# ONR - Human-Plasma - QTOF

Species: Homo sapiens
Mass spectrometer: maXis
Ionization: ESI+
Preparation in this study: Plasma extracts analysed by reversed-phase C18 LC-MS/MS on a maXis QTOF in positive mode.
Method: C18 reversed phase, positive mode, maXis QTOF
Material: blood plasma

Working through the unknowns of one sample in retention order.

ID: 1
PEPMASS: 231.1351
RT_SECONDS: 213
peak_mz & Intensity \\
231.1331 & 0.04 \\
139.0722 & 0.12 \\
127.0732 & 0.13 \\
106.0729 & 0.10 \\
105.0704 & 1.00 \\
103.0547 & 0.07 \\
C11H15N6+; most likely C11H14N6 as [M+H]+. No structure assigned. Confidence 0.79.
Chance of each structure for C11H14N6 [M+H]+: 2-N-[(2-methylphenyl)methyl]-1,3,5-triazine-2,4,6-triamine, Cc1ccccc1CNc1nc(N)nc(N)n1 (0.50); 2-N-[(4-methylphenyl)methyl]-1,3,5-triazine-2,4,6-triamine, Cc1ccc(CNc2nc(N)nc(N)n2)cc1 (0.04); none of these (0.46)

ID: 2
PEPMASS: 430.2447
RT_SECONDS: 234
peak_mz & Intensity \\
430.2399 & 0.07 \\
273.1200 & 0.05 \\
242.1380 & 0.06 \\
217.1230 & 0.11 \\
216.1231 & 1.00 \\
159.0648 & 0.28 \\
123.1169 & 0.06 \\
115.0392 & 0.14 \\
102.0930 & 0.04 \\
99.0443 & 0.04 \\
[M+H]+ of C21H35NO8, probably COC(=O)CCC(=O)OCCN1C(C)(C)CC(OC(=O)CCC(=O)OC)CC1(C)C. Confidence 0.78.
Assigned peaks: m/z 99.0443 C5H7O2+; m/z 115.0392 C5H7O3+ (*C(=O)CCC(=O)OC); m/z 123.1169 C9H15+; m/z 159.0648 C7H11O4+ (*CCOC(=O)CCC(=O)OC); m/z 216.1231 C10H18NO4+; m/z 217.1230 C14H17O2+; m/z 242.1380 C12H20NO4+ (loss of C9H16O4); m/z 430.2399 C21H36NO8+ precursor
Chance of each structure for C21H35NO8 [M+H]+: COC(=O)CCC(=O)OCCN1C(C)(C)CC(OC(=O)CCC(=O)OC)CC1(C)C (0.78); none of these (0.22)

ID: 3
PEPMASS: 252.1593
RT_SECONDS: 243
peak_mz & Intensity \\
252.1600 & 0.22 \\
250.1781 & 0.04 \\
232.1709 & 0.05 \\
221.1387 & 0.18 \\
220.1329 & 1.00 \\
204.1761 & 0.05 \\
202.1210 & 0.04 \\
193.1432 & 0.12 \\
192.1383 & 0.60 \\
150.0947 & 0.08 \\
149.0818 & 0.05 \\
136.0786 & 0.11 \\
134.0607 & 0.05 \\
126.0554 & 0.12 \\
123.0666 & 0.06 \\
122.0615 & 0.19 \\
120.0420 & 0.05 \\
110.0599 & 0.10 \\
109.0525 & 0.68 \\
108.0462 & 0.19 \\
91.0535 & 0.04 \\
C14H22NO3+; most likely C14H21NO3 as [M+H]+. No structure assigned. This scan alone may not settle the call. Confidence 0.91.
Assigned peaks: m/z 91.0535 C7H7+ (loss of C7H15NO3); m/z 109.0525 C6H7NO+•; m/z 110.0599 C6H8NO+ (loss of C8H14O2); m/z 126.0554 C6H8NO2+ (loss of C8H14O); m/z 134.0607 C8H8NO+ (loss of C6H14O2); m/z 192.1383 C12H18NO+ (loss of C2H4O2); m/z 220.1329 C13H18NO2+ (loss of CH4O); m/z 252.1600 C14H22NO3+ precursor

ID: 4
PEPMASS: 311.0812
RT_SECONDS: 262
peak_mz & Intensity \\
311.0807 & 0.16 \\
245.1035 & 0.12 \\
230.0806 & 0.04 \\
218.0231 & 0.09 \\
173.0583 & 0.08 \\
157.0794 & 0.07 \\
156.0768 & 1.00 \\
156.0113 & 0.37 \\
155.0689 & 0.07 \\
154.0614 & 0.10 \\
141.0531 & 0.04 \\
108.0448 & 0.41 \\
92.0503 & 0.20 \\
[M+H]+ of C12H14N4O4S, probably Sulfadimethoxine, COc1cc(NS(=O)(=O)c2ccc(N)cc2)nc(OC)n1. Likely class: Benzene and substituted derivatives. Confidence 0.79.
Assigned peaks: m/z 92.0503 C6H6N+ (*c1ccc(N)cc1); m/z 108.0448 C6H6NO+; m/z 154.0614 C6H8N3O2+ (*Nc1cc(OC)nc(OC)n1); m/z 156.0113 C6H6NO2S+ (*S(=O)(=O)c1ccc(N)cc1); m/z 156.0768 C6H10N3O2+ (*Nc1cc(OC)nc(OC)n1); m/z 218.0231 C6H8N3O4S+ (*S(=O)(=O)Nc1cc(OC)nc(OC)n1); m/z 245.1035 C12H13N4O2+ (loss of H2O2S); m/z 311.0807 C12H15N4O4S+ precursor
Chance of each structure for C12H14N4O4S [M+H]+: Sulfadimethoxine, COc1cc(NS(=O)(=O)c2ccc(N)cc2)nc(OC)n1 (0.79); sulphamoprine, COc1cc(OC)nc(NS(=O)(=O)c2ccc(N)cc2)n1 (0.09); Sulfadoxine, COc1ncnc(NS(=O)(=O)c2ccc(N)cc2)c1OC (0.05); none of these (0.07)

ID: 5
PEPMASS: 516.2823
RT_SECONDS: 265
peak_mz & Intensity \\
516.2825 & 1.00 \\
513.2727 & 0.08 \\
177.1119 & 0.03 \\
Best ion formula, uncertain: C22H46NO10S+. This scan alone may not settle the call.

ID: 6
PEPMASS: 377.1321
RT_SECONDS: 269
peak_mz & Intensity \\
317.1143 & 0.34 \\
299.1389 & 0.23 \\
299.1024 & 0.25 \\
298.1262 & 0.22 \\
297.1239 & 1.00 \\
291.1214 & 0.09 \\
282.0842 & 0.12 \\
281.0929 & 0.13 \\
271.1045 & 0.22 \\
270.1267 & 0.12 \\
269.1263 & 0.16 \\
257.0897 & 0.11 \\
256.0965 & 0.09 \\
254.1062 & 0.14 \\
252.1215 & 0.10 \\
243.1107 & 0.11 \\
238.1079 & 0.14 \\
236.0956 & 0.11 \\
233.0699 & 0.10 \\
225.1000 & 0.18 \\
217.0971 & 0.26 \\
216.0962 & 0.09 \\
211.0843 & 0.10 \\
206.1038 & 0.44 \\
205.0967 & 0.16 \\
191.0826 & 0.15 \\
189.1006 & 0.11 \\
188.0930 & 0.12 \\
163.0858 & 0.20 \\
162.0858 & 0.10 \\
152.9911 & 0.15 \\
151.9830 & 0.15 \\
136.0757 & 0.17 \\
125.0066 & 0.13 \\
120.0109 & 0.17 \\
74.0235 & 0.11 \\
Low-mass fragments fit 136.0757 C8H10NO+, 74.0235 C2H4NO2+. No formula scored well. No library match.

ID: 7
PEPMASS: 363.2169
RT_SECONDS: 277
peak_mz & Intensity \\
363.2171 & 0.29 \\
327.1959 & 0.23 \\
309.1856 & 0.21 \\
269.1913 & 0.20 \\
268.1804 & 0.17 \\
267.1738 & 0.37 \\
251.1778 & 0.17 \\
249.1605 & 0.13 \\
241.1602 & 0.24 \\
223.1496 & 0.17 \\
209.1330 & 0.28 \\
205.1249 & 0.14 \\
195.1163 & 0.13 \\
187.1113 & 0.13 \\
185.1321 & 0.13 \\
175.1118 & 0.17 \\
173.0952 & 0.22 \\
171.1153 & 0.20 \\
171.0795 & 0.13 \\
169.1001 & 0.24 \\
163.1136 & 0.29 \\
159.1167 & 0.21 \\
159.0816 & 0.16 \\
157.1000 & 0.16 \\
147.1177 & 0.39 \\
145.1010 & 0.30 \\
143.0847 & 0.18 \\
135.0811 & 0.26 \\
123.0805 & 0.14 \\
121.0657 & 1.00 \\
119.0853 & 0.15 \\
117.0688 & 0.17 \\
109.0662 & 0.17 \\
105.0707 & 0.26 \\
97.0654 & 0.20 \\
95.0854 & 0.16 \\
[M+H]+ of C21H30O5; probably Hydrocortisone, CC12CCC(=O)C=C1CCC1C2C(O)CC2(C)C1CCC2(O)C(=O)CO or a near isomer. This scan alone may not settle the call. Confidence 0.80.
Assigned peaks: m/z 95.0854 C7H11+; m/z 97.0654 C6H9O+; m/z 105.0707 C8H9+; m/z 119.0853 C9H11+; m/z 121.0657 C8H9O+; m/z 123.0805 C8H11O+; m/z 135.0811 C9H11O+; m/z 143.0847 C11H11+; m/z 145.1010 C11H13+; m/z 147.1177 C11H15+; m/z 159.1167 C12H15+; m/z 175.1118 C12H15O+ (loss of C9H16O4); m/z 185.1321 C14H17+ (loss of C7H14O5); m/z 187.1113 C13H15O+ (loss of C8H16O4); m/z 195.1163 C15H15+ (loss of C6H16O5); m/z 267.1738 C19H23O+ (loss of C2H8O4); m/z 269.1913 C19H25O+ (loss of C2H6O4); m/z 309.1856 C21H25O2+ (loss of 3 H2O); m/z 327.1959 C21H27O3+ (loss of 2 H2O); m/z 363.2171 C21H31O5+ precursor
Chance of each structure for C21H30O5 [M+H]+: Hydrocortisone, CC12CCC(=O)C=C1CCC1C2C(O)CC2(C)C1CCC2(O)C(=O)CO (0.27); CC12CCC(=O)C=C1CCC1(O)C2CCC2(C)C1CCC2(O)C(=O)CO (0.10); CC12CCC(=O)C=C1CCC1C2C(O)CC2(C)C1CCC21OC1(O)CO (0.06); CC12CCC(=O)C=C1CCC1C3CCC(O)(C(=O)CO)C3(C)CCC12O (0.05); none of these (0.52)

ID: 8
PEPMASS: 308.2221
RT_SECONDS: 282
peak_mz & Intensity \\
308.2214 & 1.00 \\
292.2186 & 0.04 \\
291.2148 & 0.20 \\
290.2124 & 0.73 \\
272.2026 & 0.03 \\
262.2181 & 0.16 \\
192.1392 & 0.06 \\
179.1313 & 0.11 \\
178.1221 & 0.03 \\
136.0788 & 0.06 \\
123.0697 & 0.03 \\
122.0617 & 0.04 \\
C18H30NO3+; most likely C18H29NO3 as [M+H]+. No structure assigned. This scan alone may not settle the call. Confidence 0.92.
Assigned peaks: m/z 178.1221 C11H16NO+ (loss of C7H14O2); m/z 179.1313 C11H17NO+•; m/z 192.1392 C12H18NO+ (loss of C6H12O2); m/z 290.2124 C18H28NO2+ (loss of H2O); m/z 308.2214 C18H30NO3+ precursor
Chance of each structure for C18H29NO3 [M+H]+: 1-hydroxy-12-(5-hydroxy-6-methylpyridin-2-yl)dodecan-6-one, Cc1nc(CCCCCCC(=O)CCCCCO)ccc1O (0.05); 12-(4-hydroxyanilino)dodecanoic acid, O=C(O)CCCCCCCCCCCNc1ccc(O)cc1 (0.03); O=C(O)CC1(CN2CC3(CCCCC3)CC2=O)CCCCC1 (0.03); none of these (0.89)

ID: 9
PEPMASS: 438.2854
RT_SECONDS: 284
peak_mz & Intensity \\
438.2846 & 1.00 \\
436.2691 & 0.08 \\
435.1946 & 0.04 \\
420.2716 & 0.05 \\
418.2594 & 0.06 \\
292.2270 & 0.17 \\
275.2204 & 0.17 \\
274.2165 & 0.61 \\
Best ion formula, uncertain: C24H40NO6+. Confidence 0.57.
Assigned peaks: m/z 274.2165 C18H28NO+ (loss of C6H12O5); m/z 292.2270 C18H30NO2+ (loss of C6H10O4); m/z 438.2846 C24H40NO6+ precursor

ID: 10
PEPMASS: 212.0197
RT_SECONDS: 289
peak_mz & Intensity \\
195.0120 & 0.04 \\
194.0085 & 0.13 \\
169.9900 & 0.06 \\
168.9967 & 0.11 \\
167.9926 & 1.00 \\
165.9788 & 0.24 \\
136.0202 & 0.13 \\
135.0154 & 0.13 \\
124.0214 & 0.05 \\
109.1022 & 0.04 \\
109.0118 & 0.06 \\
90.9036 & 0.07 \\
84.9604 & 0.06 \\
Best ion formula, uncertain: C9H10NOS2+. The call may need more than this one scan.

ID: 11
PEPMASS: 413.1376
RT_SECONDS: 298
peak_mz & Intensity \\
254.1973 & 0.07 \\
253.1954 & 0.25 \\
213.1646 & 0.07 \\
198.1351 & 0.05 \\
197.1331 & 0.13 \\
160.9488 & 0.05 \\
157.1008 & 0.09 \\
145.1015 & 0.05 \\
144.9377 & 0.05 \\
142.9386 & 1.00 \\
Low-mass fragments fit 157.1008 C12H13+, 145.1015 C11H13+. No formula scored well. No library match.

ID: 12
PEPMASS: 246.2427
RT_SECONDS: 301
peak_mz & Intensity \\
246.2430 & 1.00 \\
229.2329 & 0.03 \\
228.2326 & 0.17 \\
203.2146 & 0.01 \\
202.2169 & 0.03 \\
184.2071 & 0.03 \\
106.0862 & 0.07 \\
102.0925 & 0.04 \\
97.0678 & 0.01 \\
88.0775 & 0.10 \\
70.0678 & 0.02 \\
Composition C14H32NO2+; not identified further. This scan alone may not settle the call. Confidence 0.98.
Assigned peaks: m/z 184.2071 C12H26N+ (loss of C2H6O2); m/z 202.2169 C12H28NO+ (loss of C2H4O); m/z 228.2326 C14H30NO+ (loss of H2O); m/z 246.2430 C14H32NO2+ precursor

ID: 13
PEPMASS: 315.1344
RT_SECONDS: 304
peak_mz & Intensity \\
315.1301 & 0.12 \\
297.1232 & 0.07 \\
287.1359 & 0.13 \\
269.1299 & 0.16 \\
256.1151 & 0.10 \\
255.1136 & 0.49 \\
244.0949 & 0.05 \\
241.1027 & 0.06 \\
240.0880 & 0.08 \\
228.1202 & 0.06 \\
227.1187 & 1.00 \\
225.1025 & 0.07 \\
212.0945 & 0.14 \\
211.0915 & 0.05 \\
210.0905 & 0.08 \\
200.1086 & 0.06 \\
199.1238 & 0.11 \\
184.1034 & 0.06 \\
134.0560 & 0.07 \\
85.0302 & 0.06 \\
[M+H]+ of C17H18N2O4; a weak lead is C=CC1=C(C)C(=O)NC1=Cc1[nH]c(C=O)c(CCC(=O)O)c1C or something close to it. Confidence 0.51.
Assigned peaks: m/z 199.1238 C13H15N2+ (loss of C4H4O4); m/z 210.0905 C14H12NO+ (loss of C3H7NO3); m/z 212.0945 C13H12N2O+•; m/z 225.1025 C14H13N2O+ (loss of C3H6O3); m/z 227.1187 C14H15N2O+ (loss of C3H4O3); m/z 255.1136 C15H15N2O2+ (loss of C2H4O2); m/z 297.1232 C17H17N2O3+ (loss of H2O)
Chance of each structure for C17H18N2O4 [M+H]+: C=CC1=C(C)C(=O)NC1=Cc1[nH]c(C=O)c(CCC(=O)O)c1C (0.41); C=CC1=C(C)C(=Cc2[nH]c(C=O)c(CCC(=O)O)c2C)NC1=O (0.23); none of these (0.36)

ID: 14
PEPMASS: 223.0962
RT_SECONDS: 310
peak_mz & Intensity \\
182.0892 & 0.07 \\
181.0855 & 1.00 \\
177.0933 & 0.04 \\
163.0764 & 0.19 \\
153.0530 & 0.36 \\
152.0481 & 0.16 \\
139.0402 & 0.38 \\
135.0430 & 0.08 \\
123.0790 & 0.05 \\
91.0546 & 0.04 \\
Best ion formula, uncertain: C12H15O4+. The call may need more than this one scan.

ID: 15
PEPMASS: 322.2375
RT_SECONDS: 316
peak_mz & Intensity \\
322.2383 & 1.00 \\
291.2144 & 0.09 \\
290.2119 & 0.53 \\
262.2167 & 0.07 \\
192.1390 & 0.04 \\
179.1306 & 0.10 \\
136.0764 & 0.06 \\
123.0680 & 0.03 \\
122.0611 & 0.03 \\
[M+H]+ of C19H31NO3; a weak lead is methyl 12-(5-hydroxy-6-methyl-2-pyridinyl)dodecanoate, COC(=O)CCCCCCCCCCCc1ccc(O)c(C)n1 or something close to it. Confidence 0.51.
Assigned peaks: m/z 122.0611 C7H8NO+; m/z 136.0764 C8H10NO+ (loss of C11H22O2); m/z 179.1306 C11H17NO+•; m/z 192.1390 C12H18NO+ (loss of C7H14O2); m/z 262.2167 C17H28NO+ (loss of C2H4O2); m/z 290.2119 C18H28NO2+ (loss of CH4O); m/z 322.2383 C19H32NO3+ precursor
Chance of each structure for C19H31NO3 [M+H]+: methyl 12-(5-hydroxy-6-methyl-2-pyridinyl)dodecanoate, COC(=O)CCCCCCCCCCCc1ccc(O)c(C)n1 (0.27); none of these (0.73)

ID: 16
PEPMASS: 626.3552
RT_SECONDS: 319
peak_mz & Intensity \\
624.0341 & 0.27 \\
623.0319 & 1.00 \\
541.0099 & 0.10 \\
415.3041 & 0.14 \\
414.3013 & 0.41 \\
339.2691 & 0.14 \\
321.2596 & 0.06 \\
C32H52NO11+; most likely C32H51NO11 as [M+H]+. No structure assigned. Some main peaks are unassigned, so the spectrum may be mixed.
